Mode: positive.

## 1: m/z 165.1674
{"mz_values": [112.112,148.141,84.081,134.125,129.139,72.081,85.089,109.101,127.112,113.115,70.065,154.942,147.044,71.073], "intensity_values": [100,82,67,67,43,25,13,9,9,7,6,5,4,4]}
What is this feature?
Mass differences fit NH3 to 148.141, CH5N to 134.125. No confident formula. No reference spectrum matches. Retention 444 s.

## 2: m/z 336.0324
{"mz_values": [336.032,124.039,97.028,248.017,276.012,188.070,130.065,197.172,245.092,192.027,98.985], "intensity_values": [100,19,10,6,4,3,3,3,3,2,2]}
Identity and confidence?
Mass differences fit C2H4O2 to 276.012. Candidate ion formulas, none certain: C12H11NNaO9+ (score 0.66, explains 85%). If right, neutral C12H11NO9, [M+Na]+. If C12H11NNaO9+: fragment formulas: 276.012 C10H7NNaO7+, 248.017 C9H7NNaO6+, 192.027 C7H7NNaO4+, 130.065 C9H8N+, 124.039 C6H6NO2+, 97.028 C5H5O2+. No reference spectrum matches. Retention 333 s.

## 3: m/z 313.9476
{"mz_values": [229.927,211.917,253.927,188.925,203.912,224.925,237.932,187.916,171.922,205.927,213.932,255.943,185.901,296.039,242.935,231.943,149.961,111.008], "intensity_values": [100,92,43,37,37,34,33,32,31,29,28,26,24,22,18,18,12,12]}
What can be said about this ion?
Reads as inorganic or metal-containing ion. Retention 269 s.

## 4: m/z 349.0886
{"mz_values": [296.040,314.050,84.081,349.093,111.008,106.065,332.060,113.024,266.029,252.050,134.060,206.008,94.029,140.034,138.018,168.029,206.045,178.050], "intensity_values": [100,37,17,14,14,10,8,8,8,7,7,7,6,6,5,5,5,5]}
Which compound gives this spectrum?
Candidate ion formulas, none certain: C13H21N2O5S2+ (score 0.56, explains 92%); C12H17N2O10+ (score 0.44, explains 95%). If right, neutral C13H20N2O5S2, [M+H]+. If C13H21N2O5S2+: fragments: 314.050 C13H16NO4S2+, 296.040 C13H14NO3S2+, 252.050 C12H14NOS2+, 206.045 C10H8NO4+, 206.008 C10H8NS2+, 178.050 C9H8NO3+, 168.029 C7H6NO4+, 140.034 C6H6NO3+, 138.018 C6H4NO3+, 134.060 C8H8NO+, 113.024 C5H5O3+, 111.008 C5H3O3+, 106.065 C7H8N+, 94.029 C5H4NO+, 84.081 C5H10N+. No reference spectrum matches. Retention 362 s.

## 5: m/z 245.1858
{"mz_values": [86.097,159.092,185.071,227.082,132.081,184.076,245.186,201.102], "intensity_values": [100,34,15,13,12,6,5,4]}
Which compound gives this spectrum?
[M+H]+ of C12H24N2O3; a weak lead is Leucylleucine, CC(C)CC(N)C(=O)NC(CC(C)C)C(=O)O or something close to it. A better scan would help confirm this. Retention 471 s.
Possible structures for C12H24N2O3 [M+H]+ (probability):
0.15 Leucylleucine, CC(C)CC(N)C(=O)NC(CC(C)C)C(=O)O
0.13 H-Leu-Ile-OH, CCC(C)C(NC(=O)C(N)CC(C)C)C(=O)O
0.04 Isoleucylisoleucine, CCC(C)C(N)C(=O)NC(C(=O)O)C(C)CC
0.04 H-Ile-Leu-OH, CCC(C)C(N)C(=O)NC(CC(C)C)C(=O)O
0.64 none of these
Annotated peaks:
245.186: C12H25N2O3+ precursor
132.081: C9H10N+ loss of C3H15NO3
86.097: C5H12N+ loss of C7H13NO3

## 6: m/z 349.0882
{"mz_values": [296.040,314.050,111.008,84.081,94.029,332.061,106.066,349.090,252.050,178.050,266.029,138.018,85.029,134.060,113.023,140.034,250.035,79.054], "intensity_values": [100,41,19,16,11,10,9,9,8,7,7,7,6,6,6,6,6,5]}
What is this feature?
Tentative composition C12H17N2O10+. This ion alone may not settle the call. Retention 340 s.
Annotated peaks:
349.090: C12H17N2O10+ precursor
332.061: C12H14NO10+ loss of NH3
314.050: C12H12NO9+ loss of H2O + NH3
296.040: C12H10NO8+ loss of 2 H2O + NH3
266.029: C11H8NO7+ loss of CH9NO3
252.050: C11H10NO6+ loss of CH7NO4
250.035: C11H8NO6+ loss of CH9NO4
178.050: C9H8NO3+ loss of C3H9NO7
140.034: C6H6NO3+
138.018: C6H4NO3+
134.060: C8H8NO+
113.023: C5H5O3+
111.008: C5H3O3+
106.066: C7H8N+
94.029: C5H4NO+
85.029: C4H5O2+
84.081: C5H10N+
79.054: C6H7+

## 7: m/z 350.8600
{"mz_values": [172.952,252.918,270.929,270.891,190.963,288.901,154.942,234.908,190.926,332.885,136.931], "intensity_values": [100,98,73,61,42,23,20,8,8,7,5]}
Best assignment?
Reads as inorganic or metal-containing ion. Retention 253 s.

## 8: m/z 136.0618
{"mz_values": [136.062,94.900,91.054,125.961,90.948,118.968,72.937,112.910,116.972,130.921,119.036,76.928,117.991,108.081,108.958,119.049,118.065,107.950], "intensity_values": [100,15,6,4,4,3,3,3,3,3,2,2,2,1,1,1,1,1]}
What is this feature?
Composition C5H6N5+; not identified further. Retention 396 s.

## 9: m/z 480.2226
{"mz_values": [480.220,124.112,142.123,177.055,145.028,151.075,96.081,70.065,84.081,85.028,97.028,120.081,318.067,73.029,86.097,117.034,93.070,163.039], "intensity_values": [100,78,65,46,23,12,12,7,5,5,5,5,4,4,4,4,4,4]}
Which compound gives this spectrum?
Candidate ion formulas, none certain: C24H34NO9+ (score 0.84, explains 97%). If C24H34NO9+: peaks explained: 177.055 C10H9O3+, 163.039 C9H7O3+, 151.075 C9H11O2+, 145.028 C9H5O2+, 117.034 C8H5O+, 97.028 C5H5O2+, 93.070 C7H9+, 85.028 C4H5O2+, 73.029 C3H5O2+. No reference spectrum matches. Retention 474 s.

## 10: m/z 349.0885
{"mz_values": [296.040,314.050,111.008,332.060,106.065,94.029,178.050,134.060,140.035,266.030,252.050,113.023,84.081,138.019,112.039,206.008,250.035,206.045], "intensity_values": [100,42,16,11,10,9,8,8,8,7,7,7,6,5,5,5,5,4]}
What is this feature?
Candidate ion formulas, none certain: C13H21N2O5S2+ (score 0.51, explains 95%); C12H17N2O10+ (score 0.39, explains 100%). If right, neutral C13H20N2O5S2, [M+H]+. If C13H21N2O5S2+: fragment formulas: 314.050 C13H16NO4S2+, 296.040 C13H14NO3S2+, 266.030 C12H12NO2S2+, 252.050 C12H14NOS2+, 250.035 C12H12NOS2+, 206.045 C10H8NO4+, 206.008 C10H8NS2+, 178.050 C9H8NO3+, 140.035 C6H6NO3+, 138.019 C6H4NO3+, 134.060 C8H8NO+, 113.023 C5H5O3+, 112.039 C5H6NO2+, 111.008 C5H3O3+, 106.065 C7H8N+, 94.029 C5H4NO+, 84.081 C5H10N+. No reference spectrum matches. Retention 312 s.

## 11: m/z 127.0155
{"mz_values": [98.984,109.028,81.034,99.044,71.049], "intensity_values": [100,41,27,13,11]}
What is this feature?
Likely Ethyl dihydrogen phosphate, CCOP(=O)(O)O (C2H7O4P, [M+H]+). Retention 412 s.
Possible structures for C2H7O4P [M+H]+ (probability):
0.79 Ethyl dihydrogen phosphate, CCOP(=O)(O)O
0.21 none of these
Annotated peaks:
98.984: H4O4P+ loss of C2H4

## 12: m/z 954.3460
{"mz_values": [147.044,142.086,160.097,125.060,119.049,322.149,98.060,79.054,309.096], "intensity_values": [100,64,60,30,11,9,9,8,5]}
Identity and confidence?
Tentative composition C40H60NO25+. Retention 449 s.
Annotated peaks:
322.149: C13H24NO8+
309.096: C15H17O7+
160.097: C7H14NO3+
147.044: C9H7O2+
142.086: C7H12NO2+
125.060: C7H9O2+
119.049: C8H7O+
98.060: C5H8NO+
79.054: C6H7+

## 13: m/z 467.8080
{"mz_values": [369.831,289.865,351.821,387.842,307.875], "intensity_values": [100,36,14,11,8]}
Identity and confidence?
Reads as inorganic or metal-containing ion. Retention 254 s.

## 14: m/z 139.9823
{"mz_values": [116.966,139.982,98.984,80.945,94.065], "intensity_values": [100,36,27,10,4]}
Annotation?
Reads as inorganic or metal-containing ion. A better scan would help confirm this. Retention 421 s.

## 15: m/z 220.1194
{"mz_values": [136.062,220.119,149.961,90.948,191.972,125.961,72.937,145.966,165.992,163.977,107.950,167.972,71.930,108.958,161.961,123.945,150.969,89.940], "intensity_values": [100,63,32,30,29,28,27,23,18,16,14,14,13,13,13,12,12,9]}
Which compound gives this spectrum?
[M+H]+ of C10H13N5O; probably Zeatin, CC(=CCNc1nc[nH]c2ncnc1-2)CO or a near isomer. Much of the strong signal is not assigned to this ion. Retention 362 s.

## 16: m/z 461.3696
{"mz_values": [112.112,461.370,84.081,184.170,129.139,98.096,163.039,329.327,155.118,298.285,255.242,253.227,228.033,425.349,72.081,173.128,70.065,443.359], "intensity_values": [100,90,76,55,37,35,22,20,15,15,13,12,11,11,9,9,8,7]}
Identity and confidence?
Tentative composition C23H49N4O5+. Retention 449 s.
Annotated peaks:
461.370: C23H49N4O5+ precursor
443.359: C23H47N4O4+ loss of H2O
425.349: C23H45N4O3+ loss of 2 H2O
329.327: C18H41N4O+ loss of C5H8O4
298.285: C17H36N3O+ loss of C6H13NO4
255.242: C15H31N2O+
253.227: C15H29N2O+
184.170: C11H22NO+
173.128: C8H17N2O2+
163.039: C9H7O3+
155.118: C8H15N2O+
129.139: C7H17N2+
112.112: C7H14N+
98.096: C6H12N+
84.081: C5H10N+
72.081: C4H10N+
70.065: C4H8N+

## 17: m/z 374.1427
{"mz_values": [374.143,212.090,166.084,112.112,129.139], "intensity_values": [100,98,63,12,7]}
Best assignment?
Tentative composition C14H25NNaO9+. Retention 418 s.
Annotated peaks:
374.143: C14H25NNaO9+ precursor
212.090: C8H15NNaO4+ loss of C6H10O5
166.084: C7H13NNaO2+
112.112: C7H14N+

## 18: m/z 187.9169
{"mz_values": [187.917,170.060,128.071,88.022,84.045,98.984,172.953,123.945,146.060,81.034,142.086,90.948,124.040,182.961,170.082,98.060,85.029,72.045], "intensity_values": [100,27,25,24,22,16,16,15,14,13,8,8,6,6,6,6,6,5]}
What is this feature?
No confident formula. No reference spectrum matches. Retention 425 s.

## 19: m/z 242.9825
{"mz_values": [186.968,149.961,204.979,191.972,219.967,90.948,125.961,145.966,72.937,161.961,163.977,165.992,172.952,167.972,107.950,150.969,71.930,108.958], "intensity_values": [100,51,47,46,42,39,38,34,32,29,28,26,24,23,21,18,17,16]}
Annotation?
Reads as inorganic or metal-containing ion. Retention 363 s.

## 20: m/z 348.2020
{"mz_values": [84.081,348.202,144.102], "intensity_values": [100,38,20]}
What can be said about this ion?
Tentative composition C17H26N5O3+. This ion alone may not settle the call. Retention 372 s.
Annotated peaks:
348.202: C17H26N5O3+ precursor
144.102: C7H14NO2+
84.081: C5H10N+

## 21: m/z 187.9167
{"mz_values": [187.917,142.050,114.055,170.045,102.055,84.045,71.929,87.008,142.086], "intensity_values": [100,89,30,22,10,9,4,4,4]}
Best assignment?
No confident formula. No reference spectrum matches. Retention 261 s.

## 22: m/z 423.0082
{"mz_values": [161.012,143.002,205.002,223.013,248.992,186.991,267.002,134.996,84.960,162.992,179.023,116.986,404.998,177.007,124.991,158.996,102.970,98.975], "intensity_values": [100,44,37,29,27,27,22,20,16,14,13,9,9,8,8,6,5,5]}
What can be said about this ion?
Reads as metal adduct ion. Retention 361 s.

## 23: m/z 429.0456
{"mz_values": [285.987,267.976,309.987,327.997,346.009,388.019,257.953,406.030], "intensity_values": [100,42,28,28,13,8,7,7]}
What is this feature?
Reads as inorganic or metal-containing ion. Retention 323 s.

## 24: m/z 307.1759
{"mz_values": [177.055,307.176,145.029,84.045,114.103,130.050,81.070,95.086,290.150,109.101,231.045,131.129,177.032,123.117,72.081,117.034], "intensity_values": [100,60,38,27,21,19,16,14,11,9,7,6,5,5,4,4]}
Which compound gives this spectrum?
Likely Feruloyl agmatine, COc1cc(C=CC(=O)NCCCCNC(=N)N)ccc1O (C15H22N4O3, [M+H]+). Likely class: Cinnamic acids and derivatives. Retention 323 s.
Possible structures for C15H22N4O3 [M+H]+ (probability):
0.74 Feruloyl agmatine, COc1cc(C=CC(=O)NCCCCNC(=N)N)ccc1O
0.26 none of these
Annotated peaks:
307.176: C15H23N4O3+ precursor
290.150: C15H20N3O3+ loss of NH3
177.055: C10H9O3+ feruloyl acylium
145.029: C9H5O2+ loss of C6H18N4O
131.129: C5H15N4+ from *NCCCCNC(=N)N
130.050: C5H8NO3+ loss of C10H15N3
123.117: C9H15+ loss of C6H8N4O3
117.034: C8H5O+ loss of C7H18N4O2
114.103: C5H12N3+ from *CCCCNC(=N)N
109.101: C8H13+ loss of C7H10N4O3
95.086: C7H11+
84.045: C4H6NO+
81.070: C6H9+
72.081: C4H10N+

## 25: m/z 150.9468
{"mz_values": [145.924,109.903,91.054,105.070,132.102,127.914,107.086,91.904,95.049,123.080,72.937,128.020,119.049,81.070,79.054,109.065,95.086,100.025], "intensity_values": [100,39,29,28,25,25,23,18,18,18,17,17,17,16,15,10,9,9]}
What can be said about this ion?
No confident formula. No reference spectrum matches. Retention 364 s.

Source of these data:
Source: Solanum lycopersicum
Acquired on: Q Exactive
Study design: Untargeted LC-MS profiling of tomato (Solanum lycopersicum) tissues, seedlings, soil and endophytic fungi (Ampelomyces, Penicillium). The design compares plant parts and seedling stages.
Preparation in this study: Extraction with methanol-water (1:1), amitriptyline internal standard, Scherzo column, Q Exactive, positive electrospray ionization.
Run details: method: Scherzo column, positive ESI, Q Exactive; extract: methanol-water (1:1); time: 1 days post planting; material: Seedling
Dataset: Tomato Endophyte Positive Mode
Tags: Tomato, Endophyte
